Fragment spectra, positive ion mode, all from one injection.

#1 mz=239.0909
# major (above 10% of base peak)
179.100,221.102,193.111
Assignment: Tentative composition C12H15O5+. This scan alone may not settle the call. Much of the strong signal is not assigned to this ion. Eluted at 614 s.

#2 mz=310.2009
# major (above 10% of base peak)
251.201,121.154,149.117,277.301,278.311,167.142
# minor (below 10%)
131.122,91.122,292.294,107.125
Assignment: Tentative composition C15H29NNaO4+. Another ion of the same compound would help confirm this. Much of the strong signal is not assigned to this ion. Eluted at 624 s.

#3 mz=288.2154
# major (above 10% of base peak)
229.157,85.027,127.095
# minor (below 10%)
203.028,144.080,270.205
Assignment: Tentative composition C15H30NO4+. This scan alone may not settle the call. Much of the strong signal is not assigned to this ion. Eluted at 630 s.

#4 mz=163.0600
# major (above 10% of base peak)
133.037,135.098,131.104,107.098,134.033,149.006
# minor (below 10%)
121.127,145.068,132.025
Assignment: Tentative composition C6H11O5+. This scan alone may not settle the call. Much of the strong signal is not assigned to this ion. Eluted at 634 s.

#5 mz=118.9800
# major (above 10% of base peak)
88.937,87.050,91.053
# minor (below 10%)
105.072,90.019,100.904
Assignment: Reads as inorganic or metal-containing ion. This scan alone may not settle the call. (p = 0.78). Eluted at 653 s.

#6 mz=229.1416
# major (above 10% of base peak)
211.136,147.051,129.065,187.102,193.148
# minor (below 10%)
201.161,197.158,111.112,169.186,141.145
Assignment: Tentative composition C12H21O4+. This scan alone may not settle the call. Much of the strong signal is not assigned to this ion. Eluted at 657 s.

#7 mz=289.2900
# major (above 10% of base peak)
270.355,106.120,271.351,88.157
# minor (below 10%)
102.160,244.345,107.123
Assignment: Tentative composition C17H38NO2+. The selected precursor is its M+1 isotope peak. Eluted at 666 s.

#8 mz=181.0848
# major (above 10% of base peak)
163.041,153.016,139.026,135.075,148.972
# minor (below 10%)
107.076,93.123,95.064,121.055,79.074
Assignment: Tentative composition C10H13O3+. This scan alone may not settle the call. Much of the strong signal is not assigned to this ion. Eluted at 669 s.

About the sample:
Species: Homo sapiens
Instrument: LTQ Orbitrap Velos (Thermo Scientific)
Material: maternal plasma
Project: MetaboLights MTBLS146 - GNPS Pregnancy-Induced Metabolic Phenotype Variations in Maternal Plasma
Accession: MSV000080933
